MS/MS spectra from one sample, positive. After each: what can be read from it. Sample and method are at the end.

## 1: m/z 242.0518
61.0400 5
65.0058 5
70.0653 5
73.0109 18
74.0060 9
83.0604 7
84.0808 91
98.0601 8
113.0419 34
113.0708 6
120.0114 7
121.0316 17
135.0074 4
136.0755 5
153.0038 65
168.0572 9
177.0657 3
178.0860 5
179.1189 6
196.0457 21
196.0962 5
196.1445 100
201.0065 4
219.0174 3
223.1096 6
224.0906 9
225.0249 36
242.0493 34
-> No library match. No confident formula. Losses from the precursor: NH3 to 225.0249, CH2O2 to 196.0457. By mass alone: 83.0604 C4H7N2+. RT = 45 s

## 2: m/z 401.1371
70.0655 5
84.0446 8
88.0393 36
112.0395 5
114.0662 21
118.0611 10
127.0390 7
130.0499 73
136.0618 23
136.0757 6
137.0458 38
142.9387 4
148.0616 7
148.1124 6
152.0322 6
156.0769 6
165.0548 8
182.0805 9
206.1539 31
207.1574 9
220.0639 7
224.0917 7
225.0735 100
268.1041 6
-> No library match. No confident formula. By mass alone: 137.0458 C5H5N4O+, 130.0499 C5H8NO3+, 88.0393 C3H6NO2+. RT = 26 s

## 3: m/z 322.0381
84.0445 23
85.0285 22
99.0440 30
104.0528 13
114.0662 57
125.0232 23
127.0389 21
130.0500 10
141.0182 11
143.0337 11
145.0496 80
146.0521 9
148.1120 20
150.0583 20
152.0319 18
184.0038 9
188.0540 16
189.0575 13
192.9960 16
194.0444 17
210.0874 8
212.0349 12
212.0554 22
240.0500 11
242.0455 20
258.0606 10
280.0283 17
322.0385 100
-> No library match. No confident formula. Losses from the precursor: C2H2O to 280.0283, C5H7NO3 to 192.9960. By mass alone: 114.0662 C4H8N3O+, 99.0440 C5H7O2+, 84.0445 C4H6NO+. Commonly read as 84.0445 (glutamate or glutamine fragment), though other structures fit. RT = 25 s

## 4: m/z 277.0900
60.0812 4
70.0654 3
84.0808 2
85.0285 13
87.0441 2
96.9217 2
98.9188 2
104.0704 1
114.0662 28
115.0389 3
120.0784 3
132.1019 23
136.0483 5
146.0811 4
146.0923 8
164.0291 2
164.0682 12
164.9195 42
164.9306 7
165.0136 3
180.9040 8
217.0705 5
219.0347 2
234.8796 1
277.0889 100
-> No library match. No confident formula. By mass alone: 146.0923 C5H12N3O2+, 114.0662 C4H8N3O+, 85.0285 C4H5O2+. Commonly read as 85.0285 (the acylcarnitine marker), though other structures fit. RT = 18 s

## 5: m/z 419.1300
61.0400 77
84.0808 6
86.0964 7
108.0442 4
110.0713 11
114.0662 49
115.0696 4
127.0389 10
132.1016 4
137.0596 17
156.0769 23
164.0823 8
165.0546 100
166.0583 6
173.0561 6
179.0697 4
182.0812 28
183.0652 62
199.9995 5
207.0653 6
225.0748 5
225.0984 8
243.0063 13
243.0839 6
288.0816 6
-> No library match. Formula candidates: C17H19N6O7+ 0.18. By mass alone: 156.0769 C6H10N3O2+, 114.0662 C4H8N3O+, 110.0713 C5H8N3+. RT = 39 s

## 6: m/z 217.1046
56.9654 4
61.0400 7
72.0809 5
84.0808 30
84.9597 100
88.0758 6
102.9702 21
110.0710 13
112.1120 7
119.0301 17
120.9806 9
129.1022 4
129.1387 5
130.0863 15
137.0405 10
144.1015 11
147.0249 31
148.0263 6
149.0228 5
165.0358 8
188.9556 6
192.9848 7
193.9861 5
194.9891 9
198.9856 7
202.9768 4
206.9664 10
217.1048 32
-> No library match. No confident formula. By mass alone: 112.1120 C7H14N+, 110.0710 C5H8N3+, 84.0808 C5H10N+. Commonly read as 84.0808 (lysine or pipecolate immonium), though other structures fit. RT = 13 s

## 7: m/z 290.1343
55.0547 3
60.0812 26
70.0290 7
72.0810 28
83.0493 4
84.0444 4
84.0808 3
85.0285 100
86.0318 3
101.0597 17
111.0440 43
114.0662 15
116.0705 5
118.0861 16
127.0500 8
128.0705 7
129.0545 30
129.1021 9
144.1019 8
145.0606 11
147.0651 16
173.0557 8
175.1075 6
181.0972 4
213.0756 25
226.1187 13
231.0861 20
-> Likely formula C11H19N3O6 ([M+H]+, ion C11H20N3O6+). A better scan would help confirm this. Estimated probability 0.93. RT = 26 s

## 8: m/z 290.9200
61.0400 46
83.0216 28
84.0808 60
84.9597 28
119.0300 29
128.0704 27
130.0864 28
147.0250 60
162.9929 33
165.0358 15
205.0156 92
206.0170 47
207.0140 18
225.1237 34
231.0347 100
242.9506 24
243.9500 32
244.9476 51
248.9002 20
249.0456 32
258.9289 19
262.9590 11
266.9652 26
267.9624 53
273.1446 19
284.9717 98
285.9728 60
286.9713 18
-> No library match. No confident formula. By mass alone: 84.0808 C5H10N+. Commonly read as 84.0808 (lysine or pipecolate immonium), though other structures fit. RT = 13 s

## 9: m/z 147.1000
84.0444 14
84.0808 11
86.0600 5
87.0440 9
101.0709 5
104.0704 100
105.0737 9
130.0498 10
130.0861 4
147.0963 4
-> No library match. No confident formula. By mass alone: 104.0704 C4H10NO2+, 87.0440 C4H7O2+, 84.0808 C5H10N+. RT = 18 s

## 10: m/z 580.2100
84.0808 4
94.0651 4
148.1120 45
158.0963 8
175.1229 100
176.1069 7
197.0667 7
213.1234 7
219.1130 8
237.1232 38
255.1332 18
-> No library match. No confident formula. By mass alone: 158.0963 C11H12N+, 148.1120 C10H14N+. RT = 45 s

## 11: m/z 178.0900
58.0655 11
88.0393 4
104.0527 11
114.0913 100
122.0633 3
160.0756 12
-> Best ion formula, uncertain: C7H16NO2S+. Class: Carboxylic acids and derivatives. Estimated probability 0.68. RT = 28 s

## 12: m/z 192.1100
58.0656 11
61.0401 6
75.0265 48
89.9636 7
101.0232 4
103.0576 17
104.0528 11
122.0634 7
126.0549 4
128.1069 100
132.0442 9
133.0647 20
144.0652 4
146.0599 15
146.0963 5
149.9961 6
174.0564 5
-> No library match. No confident formula. By mass alone: 128.1069 C7H14NO+, 58.0656 C3H8N+. RT = 43 s

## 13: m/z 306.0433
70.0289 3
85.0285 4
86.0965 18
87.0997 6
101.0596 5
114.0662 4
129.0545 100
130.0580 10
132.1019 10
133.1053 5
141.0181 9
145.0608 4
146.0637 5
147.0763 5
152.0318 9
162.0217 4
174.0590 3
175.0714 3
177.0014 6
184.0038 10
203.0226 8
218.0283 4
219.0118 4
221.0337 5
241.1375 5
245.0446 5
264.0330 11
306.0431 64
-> Likely formula C9H17NO5S2 ([M+Na]+, ion C9H17NNaO5S2+). Class: Carboxylic acids and derivatives. Another ion of the same compound would help confirm this. Estimated probability 0.89. RT = 41 s

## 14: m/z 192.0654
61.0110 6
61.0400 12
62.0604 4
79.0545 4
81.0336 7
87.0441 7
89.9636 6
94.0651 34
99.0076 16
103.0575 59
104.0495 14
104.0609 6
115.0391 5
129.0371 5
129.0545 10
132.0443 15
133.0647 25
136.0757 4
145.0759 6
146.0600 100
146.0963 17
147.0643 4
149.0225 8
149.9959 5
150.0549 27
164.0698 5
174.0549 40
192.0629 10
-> Likely formula C10H9NO3 ([M+H]+, ion C10H10NO3+). Estimated probability 0.81. RT = 31 s

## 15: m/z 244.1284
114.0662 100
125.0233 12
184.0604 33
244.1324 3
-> Best ion formula, uncertain: C10H18N3O4+. Another ion of the same compound would help confirm this. Estimated probability 0.50. RT = 36 s

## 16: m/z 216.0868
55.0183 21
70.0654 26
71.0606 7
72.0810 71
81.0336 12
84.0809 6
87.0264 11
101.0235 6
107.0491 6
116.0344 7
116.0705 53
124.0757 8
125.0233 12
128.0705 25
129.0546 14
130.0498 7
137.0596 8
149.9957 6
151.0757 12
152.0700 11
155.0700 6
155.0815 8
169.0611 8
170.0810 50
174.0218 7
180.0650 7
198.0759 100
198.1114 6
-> [M+H]+ of C9H13NO5; a weak lead is Succinyl-L-proline, O=C(O)CCC(=O)N1CCCC1C(=O)O or something close to it. Class: Carboxylic acids and derivatives. Estimated probability 0.56. RT = 34 s.
Candidates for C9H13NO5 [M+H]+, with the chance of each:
Succinyl-L-proline, O=C(O)CCC(=O)N1CCCC1C(=O)O (47%)
something else (53%)

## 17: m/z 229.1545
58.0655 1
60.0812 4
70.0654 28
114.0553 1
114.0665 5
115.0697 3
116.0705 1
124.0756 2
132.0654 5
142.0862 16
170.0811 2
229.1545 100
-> [M]+ of C11H21N2O3; best candidate, uncertain: Tmap, CC(C(=O)N1CCCC1C(=O)[O-])[N+](C)(C)C. Class: Carboxylic acids and derivatives. Estimated probability 0.68. RT = 19 s.
Candidates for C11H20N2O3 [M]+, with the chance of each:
Tmap, CC(C(=O)N1CCCC1C(=O)[O-])[N+](C)(C)C (68%)
something else (32%)

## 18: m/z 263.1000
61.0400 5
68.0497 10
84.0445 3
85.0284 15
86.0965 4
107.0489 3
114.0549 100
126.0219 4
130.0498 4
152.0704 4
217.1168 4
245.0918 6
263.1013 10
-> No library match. Formula candidates: C11H16N2NaO4+ 0.15. By mass alone: 114.0549 C5H8NO2+, 85.0284 C4H5O2+, 68.0497 C4H6N+. RT = 35 s

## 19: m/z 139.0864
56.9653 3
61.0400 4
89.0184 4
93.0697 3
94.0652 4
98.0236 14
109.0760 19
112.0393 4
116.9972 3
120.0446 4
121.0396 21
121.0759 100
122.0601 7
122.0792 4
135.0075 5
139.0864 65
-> Likely formula C7H10N2O ([M+H]+, ion C7H11N2O+). Estimated probability 0.81. RT = 37 s

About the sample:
Organism: Homo sapiens
Acquired on: Q Exactive
Preparation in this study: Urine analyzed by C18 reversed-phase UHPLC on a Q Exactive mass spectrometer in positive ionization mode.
Clinical group: healthy
Method: C18 RP-UHPLC positive mode, Q Exactive
Material: urine
Dataset: SEED Grants - - Urine
Tags: GNPS, Urine, SEED Grants, Metabolomics
MassIVE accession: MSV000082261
